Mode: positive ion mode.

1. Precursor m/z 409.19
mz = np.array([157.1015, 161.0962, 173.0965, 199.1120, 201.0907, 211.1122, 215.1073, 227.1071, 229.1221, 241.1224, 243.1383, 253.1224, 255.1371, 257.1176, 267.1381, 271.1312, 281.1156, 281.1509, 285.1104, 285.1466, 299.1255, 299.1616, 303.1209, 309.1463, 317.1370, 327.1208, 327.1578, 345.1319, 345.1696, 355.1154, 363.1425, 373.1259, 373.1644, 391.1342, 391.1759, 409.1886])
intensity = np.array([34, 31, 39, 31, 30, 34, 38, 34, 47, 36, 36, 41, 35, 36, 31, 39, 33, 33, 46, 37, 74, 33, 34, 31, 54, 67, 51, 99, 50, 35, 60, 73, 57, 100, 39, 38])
Reads as calcium adduct ion (CaC17H36NO5Cl+). Estimated probability 0.71. Retention 292 s.

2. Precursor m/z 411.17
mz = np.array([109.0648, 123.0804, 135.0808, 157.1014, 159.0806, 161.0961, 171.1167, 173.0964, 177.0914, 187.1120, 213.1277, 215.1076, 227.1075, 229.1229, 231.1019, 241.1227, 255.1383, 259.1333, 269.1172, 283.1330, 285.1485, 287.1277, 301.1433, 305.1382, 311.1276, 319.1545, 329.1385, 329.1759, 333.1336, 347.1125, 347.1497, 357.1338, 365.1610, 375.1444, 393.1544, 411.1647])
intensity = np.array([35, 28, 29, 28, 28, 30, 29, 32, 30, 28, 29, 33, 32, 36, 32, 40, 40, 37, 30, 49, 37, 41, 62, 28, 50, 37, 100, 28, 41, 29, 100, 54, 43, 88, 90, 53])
Reads as calcium adduct ion (CaC16H34NO6Cl+). This scan alone may not settle the call. Estimated probability 0.72. Retention 293 s.

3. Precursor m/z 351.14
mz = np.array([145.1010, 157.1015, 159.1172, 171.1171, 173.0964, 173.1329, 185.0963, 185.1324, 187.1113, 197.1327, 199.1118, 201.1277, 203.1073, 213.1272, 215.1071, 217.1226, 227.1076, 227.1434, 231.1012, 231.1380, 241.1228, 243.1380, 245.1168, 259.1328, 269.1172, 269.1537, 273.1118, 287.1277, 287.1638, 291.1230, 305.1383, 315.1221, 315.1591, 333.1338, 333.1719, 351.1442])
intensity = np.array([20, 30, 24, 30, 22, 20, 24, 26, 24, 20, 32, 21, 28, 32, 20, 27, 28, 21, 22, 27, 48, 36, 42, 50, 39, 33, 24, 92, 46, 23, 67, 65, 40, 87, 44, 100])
Fragments with one fitting formula: 173.1329 C13H17+, 171.1171 C13H15+, 159.1172 C12H15+, 145.1010 C11H13+. Retention 294 s.

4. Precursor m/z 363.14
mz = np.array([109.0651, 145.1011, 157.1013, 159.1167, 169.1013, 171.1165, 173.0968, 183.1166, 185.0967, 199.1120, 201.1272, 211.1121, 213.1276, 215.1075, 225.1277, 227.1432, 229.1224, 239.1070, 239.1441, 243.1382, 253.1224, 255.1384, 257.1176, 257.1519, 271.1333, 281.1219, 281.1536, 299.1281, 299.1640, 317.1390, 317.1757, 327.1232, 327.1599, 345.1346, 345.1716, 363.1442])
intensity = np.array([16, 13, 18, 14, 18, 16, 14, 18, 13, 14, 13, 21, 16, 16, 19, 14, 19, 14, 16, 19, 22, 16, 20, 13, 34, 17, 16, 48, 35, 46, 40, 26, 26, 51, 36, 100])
Fragments with one fitting formula: 171.1165 C13H15+, 169.1013 C13H13+, 159.1167 C12H15+, 145.1011 C11H13+, 109.0651 C7H9O+. Retention 295 s.

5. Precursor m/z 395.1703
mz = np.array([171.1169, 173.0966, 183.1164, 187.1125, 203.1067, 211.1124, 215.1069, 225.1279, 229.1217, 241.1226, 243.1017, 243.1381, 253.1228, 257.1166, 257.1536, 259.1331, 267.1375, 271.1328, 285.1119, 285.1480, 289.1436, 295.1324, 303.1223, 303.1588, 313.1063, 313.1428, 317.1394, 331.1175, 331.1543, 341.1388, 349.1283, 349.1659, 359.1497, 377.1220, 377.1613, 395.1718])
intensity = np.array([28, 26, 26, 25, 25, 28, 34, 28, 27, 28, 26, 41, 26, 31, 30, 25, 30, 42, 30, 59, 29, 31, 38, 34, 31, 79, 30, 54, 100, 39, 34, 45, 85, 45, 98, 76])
Fragments with one fitting formula: 171.1169 C13H15+. Retention 297 s.

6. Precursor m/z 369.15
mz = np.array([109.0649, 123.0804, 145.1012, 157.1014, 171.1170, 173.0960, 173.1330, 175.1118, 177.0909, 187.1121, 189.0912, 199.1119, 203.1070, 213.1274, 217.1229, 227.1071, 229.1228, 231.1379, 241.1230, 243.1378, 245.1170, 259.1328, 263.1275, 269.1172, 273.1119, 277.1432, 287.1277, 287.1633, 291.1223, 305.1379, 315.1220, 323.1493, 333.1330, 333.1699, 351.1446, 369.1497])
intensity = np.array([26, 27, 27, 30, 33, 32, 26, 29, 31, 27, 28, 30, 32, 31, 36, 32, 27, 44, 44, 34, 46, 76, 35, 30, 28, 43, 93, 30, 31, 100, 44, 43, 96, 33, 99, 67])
Fragments with one fitting formula: 173.1330 C13H17+, 171.1170 C13H15+, 145.1012 C11H13+, 123.0804 C8H11O+, 109.0649 C7H9O+. Retention 297 s.

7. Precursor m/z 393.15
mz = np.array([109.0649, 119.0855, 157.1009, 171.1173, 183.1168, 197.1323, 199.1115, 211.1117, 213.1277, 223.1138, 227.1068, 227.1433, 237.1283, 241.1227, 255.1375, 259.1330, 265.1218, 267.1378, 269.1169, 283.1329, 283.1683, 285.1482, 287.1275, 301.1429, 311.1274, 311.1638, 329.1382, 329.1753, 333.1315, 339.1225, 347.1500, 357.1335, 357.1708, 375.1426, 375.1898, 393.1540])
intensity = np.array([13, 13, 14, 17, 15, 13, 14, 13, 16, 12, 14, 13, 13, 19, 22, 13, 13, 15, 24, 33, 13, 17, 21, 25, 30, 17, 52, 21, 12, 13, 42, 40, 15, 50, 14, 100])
Reads as calcium adduct ion (CaC15H31NO6S+). Estimated probability 0.52. Retention 297 s.

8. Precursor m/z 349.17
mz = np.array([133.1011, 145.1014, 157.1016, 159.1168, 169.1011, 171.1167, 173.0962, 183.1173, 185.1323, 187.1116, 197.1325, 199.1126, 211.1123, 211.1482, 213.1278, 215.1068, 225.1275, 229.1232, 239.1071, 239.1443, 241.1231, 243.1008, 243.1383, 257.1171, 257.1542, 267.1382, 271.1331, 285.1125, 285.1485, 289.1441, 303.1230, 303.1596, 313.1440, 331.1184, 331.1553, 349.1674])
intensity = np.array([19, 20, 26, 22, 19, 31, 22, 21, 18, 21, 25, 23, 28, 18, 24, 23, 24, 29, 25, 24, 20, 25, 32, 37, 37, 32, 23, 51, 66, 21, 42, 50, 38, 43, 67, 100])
Fragments with one fitting formula: 171.1167 C13H15+, 169.1011 C13H13+, 159.1168 C12H15+, 145.1014 C11H13+, 133.1011 C10H13+. Retention 297 s.

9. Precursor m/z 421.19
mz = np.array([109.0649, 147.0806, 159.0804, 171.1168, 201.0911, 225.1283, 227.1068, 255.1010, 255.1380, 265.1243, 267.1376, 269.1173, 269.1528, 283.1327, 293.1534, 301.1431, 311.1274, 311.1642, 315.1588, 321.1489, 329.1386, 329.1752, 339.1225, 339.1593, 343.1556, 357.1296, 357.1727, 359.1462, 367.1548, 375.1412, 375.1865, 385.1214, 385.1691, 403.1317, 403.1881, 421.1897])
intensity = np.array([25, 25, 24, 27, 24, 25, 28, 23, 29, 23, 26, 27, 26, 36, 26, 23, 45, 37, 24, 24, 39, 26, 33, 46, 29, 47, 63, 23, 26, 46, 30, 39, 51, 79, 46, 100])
Likely metal adduct ion. Estimated probability 0.61. Retention 299 s.

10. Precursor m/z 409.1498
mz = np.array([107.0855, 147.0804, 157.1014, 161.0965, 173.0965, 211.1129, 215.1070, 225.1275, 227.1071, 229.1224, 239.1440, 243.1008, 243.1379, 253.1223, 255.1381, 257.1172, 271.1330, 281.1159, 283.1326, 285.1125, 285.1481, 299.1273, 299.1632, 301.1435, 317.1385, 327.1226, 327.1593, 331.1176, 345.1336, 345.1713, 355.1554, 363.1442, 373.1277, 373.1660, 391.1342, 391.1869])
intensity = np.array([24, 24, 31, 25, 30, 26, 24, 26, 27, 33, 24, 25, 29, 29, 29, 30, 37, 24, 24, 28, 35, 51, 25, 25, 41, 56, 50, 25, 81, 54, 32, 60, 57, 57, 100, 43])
Fragments with one fitting formula: 107.0855 C8H11+. Retention 299 s.

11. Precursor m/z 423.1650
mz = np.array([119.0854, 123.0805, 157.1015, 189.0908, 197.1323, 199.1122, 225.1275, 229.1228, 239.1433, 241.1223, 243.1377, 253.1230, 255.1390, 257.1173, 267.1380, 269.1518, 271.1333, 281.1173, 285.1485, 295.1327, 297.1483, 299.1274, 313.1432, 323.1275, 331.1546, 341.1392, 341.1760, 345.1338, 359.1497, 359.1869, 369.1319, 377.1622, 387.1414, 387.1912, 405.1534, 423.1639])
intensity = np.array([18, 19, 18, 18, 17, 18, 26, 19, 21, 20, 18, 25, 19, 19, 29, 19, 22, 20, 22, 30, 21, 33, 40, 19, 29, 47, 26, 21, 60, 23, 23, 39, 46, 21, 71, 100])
Fragments with one fitting formula: 123.0805 C8H11O+, 119.0854 C9H11+. Retention 300 s.

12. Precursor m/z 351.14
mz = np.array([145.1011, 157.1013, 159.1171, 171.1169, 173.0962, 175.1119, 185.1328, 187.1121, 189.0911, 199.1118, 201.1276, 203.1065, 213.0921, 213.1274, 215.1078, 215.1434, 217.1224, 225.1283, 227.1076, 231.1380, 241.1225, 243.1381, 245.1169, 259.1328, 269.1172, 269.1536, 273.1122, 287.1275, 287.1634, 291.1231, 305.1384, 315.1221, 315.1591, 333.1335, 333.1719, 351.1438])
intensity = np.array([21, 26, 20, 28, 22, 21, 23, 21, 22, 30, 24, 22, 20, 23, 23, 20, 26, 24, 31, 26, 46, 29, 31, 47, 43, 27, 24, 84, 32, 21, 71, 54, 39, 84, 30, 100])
Reads as calcium adduct ion (CaC18H28O2Cl+). Estimated probability 0.53. Retention 301 s.

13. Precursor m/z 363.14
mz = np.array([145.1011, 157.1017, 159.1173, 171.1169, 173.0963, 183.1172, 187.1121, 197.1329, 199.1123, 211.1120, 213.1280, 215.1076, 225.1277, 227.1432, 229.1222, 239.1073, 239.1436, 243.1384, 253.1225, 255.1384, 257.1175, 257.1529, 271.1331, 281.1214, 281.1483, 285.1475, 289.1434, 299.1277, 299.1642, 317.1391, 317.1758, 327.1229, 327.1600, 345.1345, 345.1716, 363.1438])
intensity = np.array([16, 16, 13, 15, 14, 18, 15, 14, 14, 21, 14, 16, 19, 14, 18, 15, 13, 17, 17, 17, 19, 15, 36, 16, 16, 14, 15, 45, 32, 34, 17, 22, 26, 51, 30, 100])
Fragments with one fitting formula: 171.1169 C13H15+, 159.1173 C12H15+, 145.1011 C11H13+. Retention 302 s.

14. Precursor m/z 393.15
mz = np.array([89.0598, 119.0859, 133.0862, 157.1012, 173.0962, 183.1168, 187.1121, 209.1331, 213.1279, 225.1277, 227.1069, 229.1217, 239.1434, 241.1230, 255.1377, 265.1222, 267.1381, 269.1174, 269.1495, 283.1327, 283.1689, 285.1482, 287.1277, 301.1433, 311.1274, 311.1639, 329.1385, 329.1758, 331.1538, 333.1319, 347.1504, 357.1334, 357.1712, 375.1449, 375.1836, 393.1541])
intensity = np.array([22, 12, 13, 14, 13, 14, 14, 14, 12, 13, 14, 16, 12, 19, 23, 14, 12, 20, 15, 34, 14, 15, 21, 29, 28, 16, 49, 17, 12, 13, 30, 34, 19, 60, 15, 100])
Reads as calcium adduct ion (CaC15H31NO6S+). Estimated probability 0.52. Retention 303 s.

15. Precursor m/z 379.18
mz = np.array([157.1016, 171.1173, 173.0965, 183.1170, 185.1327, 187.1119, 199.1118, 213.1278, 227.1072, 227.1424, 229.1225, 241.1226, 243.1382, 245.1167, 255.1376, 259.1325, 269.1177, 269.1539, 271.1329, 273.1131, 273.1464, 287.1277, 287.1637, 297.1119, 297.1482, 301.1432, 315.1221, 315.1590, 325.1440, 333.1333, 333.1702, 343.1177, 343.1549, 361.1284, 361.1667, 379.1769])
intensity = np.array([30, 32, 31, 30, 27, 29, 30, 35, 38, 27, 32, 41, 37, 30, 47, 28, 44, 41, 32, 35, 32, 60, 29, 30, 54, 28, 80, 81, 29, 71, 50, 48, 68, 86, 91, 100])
Reads as calcium adduct ion (CaC16H34NO4Cl+). Estimated probability 0.55. Retention 304 s.

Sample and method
Source given for the study: environmental samples
Mass spectrometer: Q Exactive
Latitude and longitude as deposited: 34.85 N, 121.42 W
Method: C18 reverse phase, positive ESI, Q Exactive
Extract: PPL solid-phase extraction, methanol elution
Material: seawater dissolved organic matter
Project: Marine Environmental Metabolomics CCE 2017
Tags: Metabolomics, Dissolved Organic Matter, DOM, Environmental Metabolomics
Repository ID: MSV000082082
